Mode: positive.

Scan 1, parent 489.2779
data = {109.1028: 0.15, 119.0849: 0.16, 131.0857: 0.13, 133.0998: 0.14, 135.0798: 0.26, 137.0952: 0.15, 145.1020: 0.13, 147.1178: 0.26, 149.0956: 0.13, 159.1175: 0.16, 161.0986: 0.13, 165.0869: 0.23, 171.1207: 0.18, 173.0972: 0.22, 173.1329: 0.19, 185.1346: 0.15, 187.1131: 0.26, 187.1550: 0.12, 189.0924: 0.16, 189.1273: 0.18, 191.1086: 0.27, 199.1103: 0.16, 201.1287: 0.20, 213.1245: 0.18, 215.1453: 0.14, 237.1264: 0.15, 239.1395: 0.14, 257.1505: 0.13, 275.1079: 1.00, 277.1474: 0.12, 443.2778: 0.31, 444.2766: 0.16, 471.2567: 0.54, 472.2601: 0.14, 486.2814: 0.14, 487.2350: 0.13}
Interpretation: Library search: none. No confident formula. Fragments with one fitting formula: 173.1329 C13H17+, 159.1175 C12H15+, 131.0857 C10H11+, 119.0849 C9H11+. Retention time: 3.8 min.

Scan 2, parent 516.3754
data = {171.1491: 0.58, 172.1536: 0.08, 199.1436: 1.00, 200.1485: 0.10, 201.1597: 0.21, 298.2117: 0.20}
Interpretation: Best ion formula, uncertain: C25H50N5O6+. Another ion of the same compound would help confirm this. Confidence 0.74. Retention time: 3.7 min.
Peaks:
m/z 298.2117 C15H28N3O3+
m/z 201.1597 C10H21N2O2+
m/z 199.1436 C10H19N2O2+
m/z 171.1491 C9H19N2O+

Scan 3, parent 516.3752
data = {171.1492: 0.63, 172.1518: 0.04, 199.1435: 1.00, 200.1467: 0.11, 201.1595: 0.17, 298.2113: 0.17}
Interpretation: Best ion formula, uncertain: C25H50N5O6+. Another ion of the same compound would help confirm this. Confidence 0.74. Retention time: 3.8 min.
Peaks:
m/z 298.2113 C15H28N3O3+
m/z 201.1595 C10H21N2O2+
m/z 199.1435 C10H19N2O2+
m/z 171.1492 C9H19N2O+

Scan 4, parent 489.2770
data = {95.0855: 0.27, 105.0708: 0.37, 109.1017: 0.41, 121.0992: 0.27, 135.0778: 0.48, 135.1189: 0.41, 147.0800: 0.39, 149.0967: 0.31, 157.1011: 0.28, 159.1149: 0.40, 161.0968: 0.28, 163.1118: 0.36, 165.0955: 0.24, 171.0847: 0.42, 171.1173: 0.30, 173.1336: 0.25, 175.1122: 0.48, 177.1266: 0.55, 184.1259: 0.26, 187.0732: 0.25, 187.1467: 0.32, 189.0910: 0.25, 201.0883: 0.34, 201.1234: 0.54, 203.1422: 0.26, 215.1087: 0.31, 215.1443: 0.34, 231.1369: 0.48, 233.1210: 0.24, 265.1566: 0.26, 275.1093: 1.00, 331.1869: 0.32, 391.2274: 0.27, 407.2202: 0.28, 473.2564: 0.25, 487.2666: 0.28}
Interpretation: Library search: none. No confident formula. Fragments with one fitting formula: 171.1173 C13H15+, 163.1118 C11H15O+, 157.1011 C12H13+, 149.0967 C10H13O+, 109.1017 C8H13+, 95.0855 C7H11+. Retention time: 3.9 min.

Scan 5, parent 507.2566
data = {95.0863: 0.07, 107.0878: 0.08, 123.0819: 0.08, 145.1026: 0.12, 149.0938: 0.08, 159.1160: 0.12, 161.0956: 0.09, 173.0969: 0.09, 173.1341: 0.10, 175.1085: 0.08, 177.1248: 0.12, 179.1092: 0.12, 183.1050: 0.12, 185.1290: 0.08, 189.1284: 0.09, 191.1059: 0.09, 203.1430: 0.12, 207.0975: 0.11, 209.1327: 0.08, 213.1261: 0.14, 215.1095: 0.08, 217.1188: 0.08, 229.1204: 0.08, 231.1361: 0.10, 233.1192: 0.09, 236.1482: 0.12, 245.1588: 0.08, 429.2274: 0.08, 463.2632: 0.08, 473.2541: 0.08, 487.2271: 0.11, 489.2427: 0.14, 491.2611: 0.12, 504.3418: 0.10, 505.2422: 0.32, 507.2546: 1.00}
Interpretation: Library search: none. No confident formula. Fragments with one fitting formula: 159.1160 C12H15+. Retention time: 4.0 min.

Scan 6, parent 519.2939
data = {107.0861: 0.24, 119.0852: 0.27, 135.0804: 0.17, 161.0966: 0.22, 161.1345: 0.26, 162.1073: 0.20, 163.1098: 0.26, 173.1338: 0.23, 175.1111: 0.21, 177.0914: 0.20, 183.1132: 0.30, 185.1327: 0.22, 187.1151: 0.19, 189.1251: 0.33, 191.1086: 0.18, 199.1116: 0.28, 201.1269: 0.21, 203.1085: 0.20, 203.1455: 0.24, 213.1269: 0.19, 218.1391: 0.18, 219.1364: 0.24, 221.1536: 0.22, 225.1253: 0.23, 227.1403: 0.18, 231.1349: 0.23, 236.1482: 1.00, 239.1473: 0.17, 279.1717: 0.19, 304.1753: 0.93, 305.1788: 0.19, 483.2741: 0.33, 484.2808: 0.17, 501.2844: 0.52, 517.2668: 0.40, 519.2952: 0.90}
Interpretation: Best ion formula, uncertain: C29H43O8+. This scan alone may not settle the call. Retention time: 4.0 min.

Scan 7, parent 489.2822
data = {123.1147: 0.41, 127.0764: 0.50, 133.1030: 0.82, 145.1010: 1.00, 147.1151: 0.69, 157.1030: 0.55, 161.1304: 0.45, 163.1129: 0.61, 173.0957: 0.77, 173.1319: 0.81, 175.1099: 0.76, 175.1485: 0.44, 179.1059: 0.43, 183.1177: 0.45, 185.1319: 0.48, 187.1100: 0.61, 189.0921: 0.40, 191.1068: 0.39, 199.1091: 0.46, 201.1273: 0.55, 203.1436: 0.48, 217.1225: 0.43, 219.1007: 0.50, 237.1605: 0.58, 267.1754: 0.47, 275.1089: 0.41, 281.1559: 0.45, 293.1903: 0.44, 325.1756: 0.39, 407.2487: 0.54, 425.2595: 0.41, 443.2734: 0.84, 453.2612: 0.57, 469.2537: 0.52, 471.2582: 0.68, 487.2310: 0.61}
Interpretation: Best ion formula, uncertain: C26H42NaO7+. Confidence 0.81. Retention time: 4.0 min.
Peaks:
m/z 325.1756 C19H26NaO3+
m/z 275.1089 C10H20NaO7+
m/z 267.1754 C19H23O+
m/z 219.1007 C13H15O3+
m/z 217.1225 C14H17O2+
m/z 203.1436 C14H19O+
m/z 201.1273 C14H17O+
m/z 199.1091 C12H16NaO+
m/z 191.1068 C12H15O2+
m/z 187.1100 C11H16NaO+
m/z 185.1319 C14H17+
m/z 179.1059 C11H15O2+
m/z 175.1485 C13H19+
m/z 175.1099 C10H16NaO+
m/z 173.1319 C13H17+
m/z 173.0957 C12H13O+
m/z 145.1010 C11H13+

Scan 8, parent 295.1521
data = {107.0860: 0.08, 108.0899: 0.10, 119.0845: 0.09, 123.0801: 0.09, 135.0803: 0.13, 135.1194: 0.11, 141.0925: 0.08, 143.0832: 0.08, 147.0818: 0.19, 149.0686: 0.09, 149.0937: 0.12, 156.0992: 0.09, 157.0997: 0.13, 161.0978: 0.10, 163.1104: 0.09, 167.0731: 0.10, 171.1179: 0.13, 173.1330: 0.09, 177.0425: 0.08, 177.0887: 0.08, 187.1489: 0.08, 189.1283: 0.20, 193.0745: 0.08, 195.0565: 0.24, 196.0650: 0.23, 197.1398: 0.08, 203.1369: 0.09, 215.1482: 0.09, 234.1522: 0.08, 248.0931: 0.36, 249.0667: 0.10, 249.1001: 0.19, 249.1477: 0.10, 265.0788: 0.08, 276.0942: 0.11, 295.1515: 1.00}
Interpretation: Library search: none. No confident formula. Precursor loses CH2O2 to 249.1477, C5H8O4 to 163.1104, C6H10O4 to 149.0937. Fragments with one fitting formula: 135.0803 C9H11O+, 107.0860 C8H11+. Retention time: 3.8 min.

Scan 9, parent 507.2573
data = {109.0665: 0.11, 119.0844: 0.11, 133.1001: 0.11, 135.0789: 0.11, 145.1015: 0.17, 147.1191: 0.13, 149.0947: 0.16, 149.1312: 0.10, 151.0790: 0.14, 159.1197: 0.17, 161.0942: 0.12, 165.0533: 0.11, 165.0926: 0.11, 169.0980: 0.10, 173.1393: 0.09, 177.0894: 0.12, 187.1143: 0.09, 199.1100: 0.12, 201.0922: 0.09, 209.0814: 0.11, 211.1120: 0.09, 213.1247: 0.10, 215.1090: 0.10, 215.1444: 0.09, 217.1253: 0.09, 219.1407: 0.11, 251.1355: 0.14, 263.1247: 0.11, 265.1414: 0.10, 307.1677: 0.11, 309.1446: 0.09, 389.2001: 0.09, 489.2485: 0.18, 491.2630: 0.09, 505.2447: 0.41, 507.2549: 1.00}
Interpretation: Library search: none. No confident formula. Precursor loses H2O to 489.2485. Fragments with one fitting formula: 173.1393 C7H17N4O+, 145.1015 C11H13+. Retention time: 3.9 min.

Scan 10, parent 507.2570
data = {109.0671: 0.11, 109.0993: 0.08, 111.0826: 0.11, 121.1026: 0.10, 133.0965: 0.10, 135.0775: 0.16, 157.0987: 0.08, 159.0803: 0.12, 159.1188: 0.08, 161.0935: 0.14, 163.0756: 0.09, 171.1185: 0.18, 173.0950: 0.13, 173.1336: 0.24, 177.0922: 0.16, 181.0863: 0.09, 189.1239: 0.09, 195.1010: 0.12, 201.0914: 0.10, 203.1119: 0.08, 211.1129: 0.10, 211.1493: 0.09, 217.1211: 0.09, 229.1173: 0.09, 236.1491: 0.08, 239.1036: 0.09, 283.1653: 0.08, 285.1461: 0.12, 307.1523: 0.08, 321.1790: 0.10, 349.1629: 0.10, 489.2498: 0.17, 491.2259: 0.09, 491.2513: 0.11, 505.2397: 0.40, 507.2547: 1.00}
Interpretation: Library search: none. No confident formula. Fragments with one fitting formula: 133.0965 C5H13N2O2+. Retention time: 4.0 min.

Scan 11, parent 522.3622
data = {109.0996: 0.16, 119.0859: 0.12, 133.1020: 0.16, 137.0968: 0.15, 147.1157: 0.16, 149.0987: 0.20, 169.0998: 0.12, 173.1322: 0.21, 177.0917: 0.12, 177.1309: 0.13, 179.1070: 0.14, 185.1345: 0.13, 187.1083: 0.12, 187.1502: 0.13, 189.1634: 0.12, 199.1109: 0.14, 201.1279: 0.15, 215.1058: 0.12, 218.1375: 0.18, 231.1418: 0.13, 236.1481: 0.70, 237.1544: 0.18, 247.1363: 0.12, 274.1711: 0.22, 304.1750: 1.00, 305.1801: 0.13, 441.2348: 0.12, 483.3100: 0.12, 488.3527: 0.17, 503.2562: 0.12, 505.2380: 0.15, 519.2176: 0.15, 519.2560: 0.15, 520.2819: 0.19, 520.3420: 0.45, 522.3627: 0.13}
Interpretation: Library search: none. No confident formula. Fragments with one fitting formula: 173.1322 C13H17+, 137.0968 C9H13O+, 119.0859 C9H11+. Retention time: 3.8 min.

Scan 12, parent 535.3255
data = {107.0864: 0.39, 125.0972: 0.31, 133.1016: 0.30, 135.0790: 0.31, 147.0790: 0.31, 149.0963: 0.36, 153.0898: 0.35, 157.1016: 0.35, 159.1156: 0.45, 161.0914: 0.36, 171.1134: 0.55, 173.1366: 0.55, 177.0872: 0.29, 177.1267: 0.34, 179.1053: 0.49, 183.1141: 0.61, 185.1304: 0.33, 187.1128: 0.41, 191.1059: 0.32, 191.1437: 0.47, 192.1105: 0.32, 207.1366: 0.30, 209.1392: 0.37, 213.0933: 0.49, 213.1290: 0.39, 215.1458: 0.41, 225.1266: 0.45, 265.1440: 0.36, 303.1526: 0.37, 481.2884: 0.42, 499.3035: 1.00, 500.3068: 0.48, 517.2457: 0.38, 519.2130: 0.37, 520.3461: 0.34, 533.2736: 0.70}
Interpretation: Best ion formula, uncertain: C30H47O8+. Another ion of the same compound would help confirm this. Retention time: 3.8 min.

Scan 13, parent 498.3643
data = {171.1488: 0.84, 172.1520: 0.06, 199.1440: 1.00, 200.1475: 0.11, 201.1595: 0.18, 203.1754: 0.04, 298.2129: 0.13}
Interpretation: Likely formula C25H47N5O5 ([M+H]+, ion C25H48N5O5+). Confidence 0.80. Retention time: 3.8 min.
Chance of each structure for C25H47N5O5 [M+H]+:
CC(C)C(C=O)NC(=O)C(NC(=O)C(NC(=O)C(NC(=O)C(N)C(C)C)C(C)C)C(C)C)C(C)C (in silico), p=12%
none of these, p=88%
Peaks:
m/z 298.2129 C15H28N3O3+
m/z 203.1754 C10H23N2O2+
m/z 201.1595 C10H21N2O2+
m/z 199.1440 C10H19N2O2+
m/z 171.1488 C9H19N2O+

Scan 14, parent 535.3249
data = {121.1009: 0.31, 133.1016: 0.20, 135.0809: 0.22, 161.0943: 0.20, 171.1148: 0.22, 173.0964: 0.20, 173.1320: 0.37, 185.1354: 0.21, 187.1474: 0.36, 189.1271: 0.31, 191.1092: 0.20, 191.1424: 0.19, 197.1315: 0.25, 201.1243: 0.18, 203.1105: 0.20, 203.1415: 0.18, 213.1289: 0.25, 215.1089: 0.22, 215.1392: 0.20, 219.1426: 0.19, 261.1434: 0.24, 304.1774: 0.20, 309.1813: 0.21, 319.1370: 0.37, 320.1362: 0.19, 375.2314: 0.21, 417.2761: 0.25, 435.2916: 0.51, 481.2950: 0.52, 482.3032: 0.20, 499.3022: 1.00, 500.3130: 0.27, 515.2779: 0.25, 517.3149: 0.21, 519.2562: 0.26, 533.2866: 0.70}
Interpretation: Best ion formula, uncertain: C30H47O8+. Retention time: 4.0 min.

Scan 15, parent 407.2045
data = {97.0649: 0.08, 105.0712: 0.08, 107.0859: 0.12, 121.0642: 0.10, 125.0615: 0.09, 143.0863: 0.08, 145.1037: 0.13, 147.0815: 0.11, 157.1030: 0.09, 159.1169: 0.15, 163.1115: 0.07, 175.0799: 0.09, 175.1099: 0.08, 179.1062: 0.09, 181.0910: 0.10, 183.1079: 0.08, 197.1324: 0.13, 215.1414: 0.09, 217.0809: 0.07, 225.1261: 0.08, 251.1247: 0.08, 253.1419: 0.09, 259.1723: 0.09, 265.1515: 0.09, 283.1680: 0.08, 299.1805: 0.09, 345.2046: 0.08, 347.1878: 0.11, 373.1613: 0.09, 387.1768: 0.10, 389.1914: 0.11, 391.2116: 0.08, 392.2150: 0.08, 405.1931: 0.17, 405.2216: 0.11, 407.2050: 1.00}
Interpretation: Best ion formula, uncertain: C22H31O7+. This scan alone may not settle the call. Retention time: 3.8 min.

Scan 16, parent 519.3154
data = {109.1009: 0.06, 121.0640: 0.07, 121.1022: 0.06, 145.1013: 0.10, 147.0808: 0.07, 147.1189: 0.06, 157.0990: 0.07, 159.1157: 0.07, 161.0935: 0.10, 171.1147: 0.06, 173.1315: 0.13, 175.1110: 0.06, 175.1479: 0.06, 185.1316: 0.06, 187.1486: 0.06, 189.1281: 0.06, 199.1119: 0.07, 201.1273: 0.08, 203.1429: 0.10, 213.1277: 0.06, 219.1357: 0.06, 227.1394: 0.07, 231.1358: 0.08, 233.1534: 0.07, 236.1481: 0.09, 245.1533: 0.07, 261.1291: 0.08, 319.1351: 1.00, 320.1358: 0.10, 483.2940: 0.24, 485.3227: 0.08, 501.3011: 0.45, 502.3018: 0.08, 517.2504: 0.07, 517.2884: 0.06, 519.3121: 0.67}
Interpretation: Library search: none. No confident formula. Precursor loses 2 H2O to 483.2940. Fragments with one fitting formula: 173.1315 C13H17+, 145.1013 C11H13+, 109.1009 C8H13+. Retention time: 4.0 min.

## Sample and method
Sample origin: Atta texana
Instrument: maXis
Sample metadata: method: C18 reversed phase LC, maXis Q-TOF, ESI positive; extract: dichloromethane-methanol (2:1); setting: trash location TT; material: ant trash material
Study: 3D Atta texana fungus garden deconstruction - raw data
